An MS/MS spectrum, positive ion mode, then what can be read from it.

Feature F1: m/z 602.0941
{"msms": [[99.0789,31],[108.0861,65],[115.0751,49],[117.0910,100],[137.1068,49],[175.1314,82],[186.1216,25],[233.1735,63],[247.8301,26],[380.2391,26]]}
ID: Fragments with one fitting formula: 137.1068 C8H13N2+, 117.0910 C6H13O2+, 115.0751 C6H11O2+. Eluted at 537 s.
